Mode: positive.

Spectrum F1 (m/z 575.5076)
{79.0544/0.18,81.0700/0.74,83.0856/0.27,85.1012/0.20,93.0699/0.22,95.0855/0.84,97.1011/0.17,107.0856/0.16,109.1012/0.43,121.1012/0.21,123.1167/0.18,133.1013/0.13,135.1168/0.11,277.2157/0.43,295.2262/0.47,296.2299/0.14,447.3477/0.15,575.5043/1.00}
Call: C37H67O4+; most likely C37H68O5 as [M+H-H2O]+. No structure assigned. Likely class: Glycerolipids. Confidence 0.90. RT 6.4 min.
Peaks:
  575.5043: C37H67O4+ precursor
  447.3477: C28H47O4+ loss of C9H20
  295.2262: C18H31O3+
  277.2157: C18H29O2+
  135.1168: C10H15+
  133.1013: C10H13+
  123.1167: C9H15+
  121.1012: C9H13+
  109.1012: C8H13+
  107.0856: C8H11+
  97.1011: C7H13+
  95.0855: C7H11+
  93.0699: C7H9+
  85.1012: C6H13+
  83.0856: C6H11+
  81.0700: C6H9+
  79.0544: C6H7+

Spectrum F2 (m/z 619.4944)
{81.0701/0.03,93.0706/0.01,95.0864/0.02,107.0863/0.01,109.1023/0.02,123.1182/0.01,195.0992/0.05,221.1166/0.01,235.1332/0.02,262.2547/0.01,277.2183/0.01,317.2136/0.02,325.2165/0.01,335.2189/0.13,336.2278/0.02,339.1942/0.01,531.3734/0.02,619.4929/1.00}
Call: Small ions: 109.1023 C8H13+, 107.0863 C8H11+, 95.0864 C7H11+, 93.0706 C7H9+, 81.0701 C6H9+. RT 6.5 min.

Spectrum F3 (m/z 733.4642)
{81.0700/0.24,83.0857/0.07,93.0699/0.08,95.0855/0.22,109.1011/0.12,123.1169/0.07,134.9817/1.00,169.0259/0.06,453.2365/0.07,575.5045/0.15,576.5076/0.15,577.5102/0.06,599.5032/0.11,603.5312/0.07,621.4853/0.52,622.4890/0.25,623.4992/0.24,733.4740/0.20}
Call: Small ions: 123.1169 C9H15+, 109.1011 C8H13+, 95.0855 C7H11+, 93.0699 C7H9+, 83.0857 C6H11+, 81.0700 C6H9+. RT 6.4 min.

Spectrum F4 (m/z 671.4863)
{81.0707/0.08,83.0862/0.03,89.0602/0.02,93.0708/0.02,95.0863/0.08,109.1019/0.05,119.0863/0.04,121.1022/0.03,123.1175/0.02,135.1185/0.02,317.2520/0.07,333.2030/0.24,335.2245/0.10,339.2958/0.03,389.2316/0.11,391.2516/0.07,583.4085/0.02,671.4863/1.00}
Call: Tentative composition C39H68NaO7+. RT 6.4 min.
Peaks:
  671.4863: C39H68NaO7+ precursor
  333.2030: C18H30NaO4+
  123.1175: C9H15+
  121.1022: C9H13+
  119.0863: C9H11+
  109.1019: C8H13+
  95.0863: C7H11+
  93.0708: C7H9+
  83.0862: C6H11+
  81.0707: C6H9+

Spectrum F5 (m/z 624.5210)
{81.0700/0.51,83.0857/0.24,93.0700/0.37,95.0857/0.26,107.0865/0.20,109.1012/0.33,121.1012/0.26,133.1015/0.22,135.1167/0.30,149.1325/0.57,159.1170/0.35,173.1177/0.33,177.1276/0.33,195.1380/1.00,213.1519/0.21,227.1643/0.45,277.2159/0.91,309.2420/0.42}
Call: Tentative composition C37H70NO6+. Confidence 0.81. RT 6.5 min.
Peaks:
  309.2420: C19H33O3+
  277.2159: C18H29O2+
  227.1643: C13H23O3+
  213.1519: C15H19N+•
  195.1380: C12H19O2+
  177.1276: C12H17O+
  173.1177: C9H17O3+
  159.1170: C12H15+
  149.1325: C11H17+
  135.1167: C10H15+
  133.1015: C10H13+
  121.1012: C9H13+
  109.1012: C8H13+
  107.0865: C8H11+
  95.0857: C7H11+
  93.0700: C7H9+
  83.0857: C6H11+
  81.0700: C6H9+

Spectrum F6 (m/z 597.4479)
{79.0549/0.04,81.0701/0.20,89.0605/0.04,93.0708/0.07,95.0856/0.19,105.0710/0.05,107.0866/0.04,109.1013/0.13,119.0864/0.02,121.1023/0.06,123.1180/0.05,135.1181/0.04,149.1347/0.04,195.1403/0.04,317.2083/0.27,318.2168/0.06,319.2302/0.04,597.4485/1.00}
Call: Tentative composition C36H62NaO5+. Confidence 0.56. RT 6.4 min.
Candidates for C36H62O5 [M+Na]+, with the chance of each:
  CCCCCC=CCC=CCCCCCCCC(=O)OOOC(=O)CCCCCCCC=CCC=CCCCCC, p=27%
  something else, p=73%
Peaks:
  597.4485: C36H62NaO5+ precursor
  317.2083: C18H30NaO3+
  121.1023: C9H13+
  119.0864: C9H11+
  109.1013: C8H13+
  107.0866: C8H11+
  105.0710: C8H9+
  95.0856: C7H11+
  93.0708: C7H9+
  81.0701: C6H9+
  79.0549: C6H7+

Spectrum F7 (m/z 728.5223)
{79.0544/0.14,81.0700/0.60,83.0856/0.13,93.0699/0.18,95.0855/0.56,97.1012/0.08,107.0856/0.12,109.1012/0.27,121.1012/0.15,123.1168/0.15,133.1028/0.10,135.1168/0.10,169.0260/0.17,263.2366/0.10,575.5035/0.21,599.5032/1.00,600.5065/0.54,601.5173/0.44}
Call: [M+NH4]+ of C40H71O8P; probably CCCCCC=CCC=CCCCCCCCC(=O)OCC(COP(=O)(O)OC)OC(=O)CCCCCCCC=CCC=CCCCCC or a near isomer. Confidence 0.72. RT 6.4 min.
Candidates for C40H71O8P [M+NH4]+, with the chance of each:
  CCCCCC=CCC=CCCCCCCCC(=O)OCC(COP(=O)(O)OC)OC(=O)CCCCCCCC=CCC=CCCCCC, p=72%
  CCC=CCC=CCC=CCCCCCCCCCC(=O)OC(COC(=O)CCCCCCCC=CCCCCCC)COP(=O)(O)OC, p=3%
  something else, p=25%
Peaks:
  601.5173: C39H69O4+ loss of CH6NO4P
  599.5032: C39H67O4+ loss of CH8NO4P
  575.5035: C37H67O4+ loss of C3H8NO4P
  263.2366: C18H31O+
  169.0260: C4H10O5P+
  135.1168: C10H15+
  123.1168: C9H15+
  121.1012: C9H13+
  109.1012: C8H13+
  107.0856: C8H11+
  97.1012: C7H13+
  95.0855: C7H11+
  93.0699: C7H9+
  83.0856: C6H11+
  81.0700: C6H9+
  79.0544: C6H7+

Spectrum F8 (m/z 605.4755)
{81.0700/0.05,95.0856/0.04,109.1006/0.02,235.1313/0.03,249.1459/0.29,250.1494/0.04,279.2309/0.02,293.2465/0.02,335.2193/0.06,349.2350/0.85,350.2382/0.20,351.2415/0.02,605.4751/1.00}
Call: Tentative composition C35H66NaO6+. Confidence 0.62. RT 6.5 min.
Peaks:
  605.4751: C35H66NaO6+ precursor
  349.2350: C19H34NaO4+
  335.2193: C18H32NaO4+
  249.1459: C13H22NaO3+
  95.0856: C7H11+
  81.0700: C6H9+

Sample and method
Organism: Zea mays with Bacillus subtilis
Mass spectrometer: Q-Exactive
Preparation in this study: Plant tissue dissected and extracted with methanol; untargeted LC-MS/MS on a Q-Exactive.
Extract: methanol
Treatment: Bacillus subtilis inoculation
Material: corn plant tissue
Dataset: Corn-Bacillus Interaction V
MassIVE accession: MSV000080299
